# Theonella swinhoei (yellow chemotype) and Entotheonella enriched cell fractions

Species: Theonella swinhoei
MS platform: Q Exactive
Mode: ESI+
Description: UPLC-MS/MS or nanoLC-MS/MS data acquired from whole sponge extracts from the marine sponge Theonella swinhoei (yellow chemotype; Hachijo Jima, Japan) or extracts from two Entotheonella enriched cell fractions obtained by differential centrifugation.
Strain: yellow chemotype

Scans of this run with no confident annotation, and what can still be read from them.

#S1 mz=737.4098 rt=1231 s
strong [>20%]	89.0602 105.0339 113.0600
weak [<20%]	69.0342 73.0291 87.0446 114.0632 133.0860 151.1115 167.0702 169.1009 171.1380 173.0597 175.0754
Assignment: Best ion formula, uncertain: C39H61O13+.
Fragment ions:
  69.0342: C4H5O+
  73.0291: C3H5O2+
  87.0446: C4H7O2+
  89.0602: C4H9O2+
  105.0339: C7H5O+
  113.0600: C6H9O2+
  171.1380: C10H19O2+
  175.0754: C11H11O2+

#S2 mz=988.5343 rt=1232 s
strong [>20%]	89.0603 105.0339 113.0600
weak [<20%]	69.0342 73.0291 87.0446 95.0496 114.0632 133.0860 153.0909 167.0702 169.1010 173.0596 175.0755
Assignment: Small ions: 89.0603 C4H9O2+, 87.0446 C4H7O2+, 73.0291 C3H5O2+. Possible markers: 89.0603 (polyethylene glycol unit). No formula scored well. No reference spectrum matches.

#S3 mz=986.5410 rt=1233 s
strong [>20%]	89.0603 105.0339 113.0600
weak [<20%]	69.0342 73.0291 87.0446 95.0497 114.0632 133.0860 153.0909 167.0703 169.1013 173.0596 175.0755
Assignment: Small ions: 89.0603 C4H9O2+, 87.0446 C4H7O2+, 73.0291 C3H5O2+. Possible markers: 89.0603 (polyethylene glycol unit). No formula scored well. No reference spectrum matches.

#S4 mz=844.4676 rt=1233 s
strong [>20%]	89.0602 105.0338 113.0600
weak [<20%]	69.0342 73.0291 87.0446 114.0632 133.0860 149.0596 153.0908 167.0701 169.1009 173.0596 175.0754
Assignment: Small ions: 89.0602 C4H9O2+, 87.0446 C4H7O2+, 73.0291 C3H5O2+. Possible markers: 89.0602 (polyethylene glycol unit). No formula scored well. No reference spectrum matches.

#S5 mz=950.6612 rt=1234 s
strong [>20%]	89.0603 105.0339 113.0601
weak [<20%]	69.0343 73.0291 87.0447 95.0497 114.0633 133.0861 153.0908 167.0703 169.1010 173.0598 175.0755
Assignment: Small ions: 89.0603 C4H9O2+, 87.0447 C4H7O2+, 73.0291 C3H5O2+. Possible markers: 89.0603 (polyethylene glycol unit). No formula scored well. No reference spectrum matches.

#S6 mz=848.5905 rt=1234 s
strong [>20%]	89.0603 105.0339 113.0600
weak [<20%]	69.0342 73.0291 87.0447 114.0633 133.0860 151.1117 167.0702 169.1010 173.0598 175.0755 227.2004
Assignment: Best ion formula, uncertain: C41H86NO16+.
Fragment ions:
  69.0342: C4H5O+
  73.0291: C3H5O2+
  87.0447: C4H7O2+
  89.0603: C4H9O2+
  105.0339: C7H5O+
  113.0600: C6H9O2+
  175.0755: C11H11O2+
  227.2004: C14H27O2+
Chance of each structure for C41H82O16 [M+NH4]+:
  0.34 CCCCCCCCCCCC(=O)OCCOCCOCCOCCOCCOCCOCCOCCOCCOCCOCCOCCOCCOCCOC
  0.66 none of these

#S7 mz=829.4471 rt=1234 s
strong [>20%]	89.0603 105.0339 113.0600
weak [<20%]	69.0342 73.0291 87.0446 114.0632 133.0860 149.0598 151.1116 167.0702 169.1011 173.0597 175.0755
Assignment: Small ions: 89.0603 C4H9O2+, 87.0446 C4H7O2+, 73.0291 C3H5O2+. Possible markers: 89.0603 (polyethylene glycol unit). No formula scored well. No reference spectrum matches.

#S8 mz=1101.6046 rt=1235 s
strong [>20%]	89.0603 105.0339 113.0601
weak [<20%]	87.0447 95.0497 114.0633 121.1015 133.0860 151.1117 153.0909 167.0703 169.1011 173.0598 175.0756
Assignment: Small ions: 89.0603 C4H9O2+, 87.0447 C4H7O2+. Possible markers: 89.0603 (polyethylene glycol unit). No formula scored well. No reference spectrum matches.

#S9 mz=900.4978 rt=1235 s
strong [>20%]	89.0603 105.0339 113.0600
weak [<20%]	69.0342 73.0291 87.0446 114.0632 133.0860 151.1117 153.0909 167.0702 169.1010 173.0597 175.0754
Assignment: Small ions: 89.0603 C4H9O2+, 87.0446 C4H7O2+, 73.0291 C3H5O2+. Possible markers: 89.0603 (polyethylene glycol unit). No formula scored well. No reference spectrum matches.

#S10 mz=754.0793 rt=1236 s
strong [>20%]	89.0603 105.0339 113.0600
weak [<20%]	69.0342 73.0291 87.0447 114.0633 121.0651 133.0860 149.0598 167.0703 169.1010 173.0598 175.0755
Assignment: Small ions: 89.0603 C4H9O2+, 87.0447 C4H7O2+, 73.0291 C3H5O2+. Possible markers: 89.0603 (polyethylene glycol unit). No formula scored well. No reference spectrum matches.

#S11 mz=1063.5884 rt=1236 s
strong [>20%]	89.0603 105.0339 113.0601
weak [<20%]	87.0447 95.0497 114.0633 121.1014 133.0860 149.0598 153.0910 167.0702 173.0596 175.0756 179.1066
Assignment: Small ions: 89.0603 C4H9O2+, 87.0447 C4H7O2+. Possible markers: 89.0603 (polyethylene glycol unit). No formula scored well. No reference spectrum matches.

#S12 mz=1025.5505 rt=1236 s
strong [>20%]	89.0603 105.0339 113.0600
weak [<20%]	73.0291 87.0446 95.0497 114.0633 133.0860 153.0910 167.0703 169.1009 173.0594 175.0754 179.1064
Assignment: Small ions: 89.0603 C4H9O2+, 87.0446 C4H7O2+, 73.0291 C3H5O2+. Possible markers: 89.0603 (polyethylene glycol unit). No formula scored well. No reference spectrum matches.

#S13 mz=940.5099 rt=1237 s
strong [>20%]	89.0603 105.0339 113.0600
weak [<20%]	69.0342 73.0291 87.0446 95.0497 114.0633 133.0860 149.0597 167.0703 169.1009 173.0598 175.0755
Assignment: Small ions: 89.0603 C4H9O2+, 87.0446 C4H7O2+, 73.0291 C3H5O2+. Possible markers: 89.0603 (polyethylene glycol unit). No formula scored well. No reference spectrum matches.

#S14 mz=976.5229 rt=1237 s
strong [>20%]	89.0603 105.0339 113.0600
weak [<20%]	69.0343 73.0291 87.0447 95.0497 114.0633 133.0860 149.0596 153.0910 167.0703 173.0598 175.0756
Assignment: Small ions: 89.0603 C4H9O2+, 87.0447 C4H7O2+, 73.0291 C3H5O2+. Possible markers: 89.0603 (polyethylene glycol unit). No formula scored well. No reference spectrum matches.

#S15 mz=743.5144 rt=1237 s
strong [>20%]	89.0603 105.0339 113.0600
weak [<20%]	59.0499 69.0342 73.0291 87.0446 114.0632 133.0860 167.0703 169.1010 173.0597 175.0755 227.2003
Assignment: Best ion formula, uncertain: C37H75O14+.
Fragment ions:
  59.0499: C3H7O+
  69.0342: C4H5O+
  73.0291: C3H5O2+
  87.0446: C4H7O2+
  89.0603: C4H9O2+
  105.0339: C7H5O+
  113.0600: C6H9O2+
  167.0703: C9H11O3+
  175.0755: C11H11O2+
  227.2003: C14H27O2+
Chance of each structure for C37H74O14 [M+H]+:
  0.39 CCCCCCCCCCCC(=O)OCCOCCOCCOCCOCCOCCOCCOCCOCCOCCOCCOCCOC
  0.61 none of these

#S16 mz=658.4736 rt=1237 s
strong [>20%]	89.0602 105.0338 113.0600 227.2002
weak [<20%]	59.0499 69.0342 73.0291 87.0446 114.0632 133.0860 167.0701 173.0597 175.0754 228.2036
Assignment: Best ion formula, uncertain: C32H68NO12+.
Fragment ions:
  59.0499: C3H7O+
  69.0342: C4H5O+
  73.0291: C3H5O2+
  87.0446: C4H7O2+
  89.0602: C4H9O2+
  105.0338: C7H5O+
  113.0600: C6H9O2+
  167.0701: C9H11O3+
  175.0754: C11H11O2+
  227.2002: C14H27O2+
Chance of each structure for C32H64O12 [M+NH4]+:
  0.29 CCCCCCCCCCCC(=O)OCCOCCOCCOCCOCCOCCOCCOCCOCCOCCO
  0.71 none of these

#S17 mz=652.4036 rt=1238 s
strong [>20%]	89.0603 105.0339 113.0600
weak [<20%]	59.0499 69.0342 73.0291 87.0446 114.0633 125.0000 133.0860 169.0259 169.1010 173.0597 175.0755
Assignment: Small ions: 89.0603 C4H9O2+, 87.0446 C4H7O2+, 73.0291 C3H5O2+, 59.0499 C3H7O+. Possible markers: 89.0603 (polyethylene glycol unit). No formula scored well. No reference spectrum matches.

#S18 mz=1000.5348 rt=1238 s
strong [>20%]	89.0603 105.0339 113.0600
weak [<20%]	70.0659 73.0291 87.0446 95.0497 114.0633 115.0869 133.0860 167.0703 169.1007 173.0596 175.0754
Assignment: Small ions: 89.0603 C4H9O2+, 87.0446 C4H7O2+, 73.0291 C3H5O2+, 70.0659 C4H8N+. Possible markers: 89.0603 (polyethylene glycol unit). No formula scored well. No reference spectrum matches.

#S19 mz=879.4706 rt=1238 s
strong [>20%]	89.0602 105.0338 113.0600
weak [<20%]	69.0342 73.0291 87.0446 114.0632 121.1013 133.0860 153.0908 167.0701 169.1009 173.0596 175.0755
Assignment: Small ions: 89.0602 C4H9O2+, 87.0446 C4H7O2+, 73.0291 C3H5O2+. Possible markers: 89.0602 (polyethylene glycol unit). No formula scored well. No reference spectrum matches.

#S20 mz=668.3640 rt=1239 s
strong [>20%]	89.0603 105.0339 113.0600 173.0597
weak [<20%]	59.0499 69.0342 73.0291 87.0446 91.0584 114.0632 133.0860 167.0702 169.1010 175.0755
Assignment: Small ions: 89.0603 C4H9O2+, 87.0446 C4H7O2+, 73.0291 C3H5O2+, 59.0499 C3H7O+. Possible markers: 89.0603 (polyethylene glycol unit). No formula scored well. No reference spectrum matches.

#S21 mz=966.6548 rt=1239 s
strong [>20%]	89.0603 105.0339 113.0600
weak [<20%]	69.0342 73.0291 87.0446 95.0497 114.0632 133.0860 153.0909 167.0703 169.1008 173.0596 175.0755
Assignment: Small ions: 89.0603 C4H9O2+, 87.0446 C4H7O2+, 73.0291 C3H5O2+. Possible markers: 89.0603 (polyethylene glycol unit). No formula scored well. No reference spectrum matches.

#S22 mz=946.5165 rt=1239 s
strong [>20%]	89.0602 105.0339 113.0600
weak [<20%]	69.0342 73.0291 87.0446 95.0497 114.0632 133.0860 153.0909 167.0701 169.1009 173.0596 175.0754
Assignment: Small ions: 89.0602 C4H9O2+, 87.0446 C4H7O2+, 73.0291 C3H5O2+. Possible markers: 89.0602 (polyethylene glycol unit). No formula scored well. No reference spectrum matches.

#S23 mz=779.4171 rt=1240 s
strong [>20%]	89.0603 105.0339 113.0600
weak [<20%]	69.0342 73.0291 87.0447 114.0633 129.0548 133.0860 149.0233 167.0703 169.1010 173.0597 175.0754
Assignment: Small ions: 89.0603 C4H9O2+, 87.0447 C4H7O2+, 73.0291 C3H5O2+. Possible markers: 89.0603 (polyethylene glycol unit). No formula scored well. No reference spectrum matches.

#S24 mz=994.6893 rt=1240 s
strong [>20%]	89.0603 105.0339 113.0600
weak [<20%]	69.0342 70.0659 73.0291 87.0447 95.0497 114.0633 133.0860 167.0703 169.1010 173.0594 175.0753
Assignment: Small ions: 89.0603 C4H9O2+, 87.0447 C4H7O2+, 73.0291 C3H5O2+, 70.0659 C4H8N+. Possible markers: 89.0603 (polyethylene glycol unit). No formula scored well. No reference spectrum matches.

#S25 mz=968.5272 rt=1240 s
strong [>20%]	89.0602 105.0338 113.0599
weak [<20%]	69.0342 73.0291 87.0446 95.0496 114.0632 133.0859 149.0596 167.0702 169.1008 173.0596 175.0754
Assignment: Small ions: 89.0602 C4H9O2+, 87.0446 C4H7O2+, 73.0291 C3H5O2+. Possible markers: 89.0602 (polyethylene glycol unit). No formula scored well. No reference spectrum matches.

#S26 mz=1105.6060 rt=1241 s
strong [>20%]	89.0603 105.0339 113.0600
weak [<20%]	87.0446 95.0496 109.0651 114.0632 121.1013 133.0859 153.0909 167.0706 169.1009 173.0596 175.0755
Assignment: Small ions: 89.0603 C4H9O2+, 87.0446 C4H7O2+. Possible markers: 89.0603 (polyethylene glycol unit). No formula scored well. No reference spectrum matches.

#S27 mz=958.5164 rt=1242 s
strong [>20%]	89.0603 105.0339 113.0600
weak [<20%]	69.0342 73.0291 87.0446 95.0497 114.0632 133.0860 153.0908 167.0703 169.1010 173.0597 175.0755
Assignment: Small ions: 89.0603 C4H9O2+, 87.0446 C4H7O2+, 73.0291 C3H5O2+. Possible markers: 89.0603 (polyethylene glycol unit). No formula scored well. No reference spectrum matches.

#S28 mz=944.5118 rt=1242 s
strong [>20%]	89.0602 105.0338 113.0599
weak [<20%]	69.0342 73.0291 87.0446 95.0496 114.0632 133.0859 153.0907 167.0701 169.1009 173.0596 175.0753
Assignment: Best ion formula, uncertain: C47H78NO18+.
Fragment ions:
  69.0342: C4H5O+
  73.0291: C3H5O2+
  87.0446: C4H7O2+
  89.0602: C4H9O2+
  105.0338: C7H5O+
  113.0599: C6H9O2+
  167.0701: C9H11O3+
  175.0753: C11H11O2+

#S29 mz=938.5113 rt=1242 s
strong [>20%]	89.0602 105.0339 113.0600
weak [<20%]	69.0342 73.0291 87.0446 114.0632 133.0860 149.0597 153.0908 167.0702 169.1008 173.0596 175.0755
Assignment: Best ion formula, uncertain: C48H76NO17+.
Fragment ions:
  69.0342: C4H5O+
  73.0291: C3H5O2+
  87.0446: C4H7O2+
  89.0602: C4H9O2+
  105.0339: C7H5O+
  113.0600: C6H9O2+
  167.0702: C9H11O3+
  175.0755: C11H11O2+
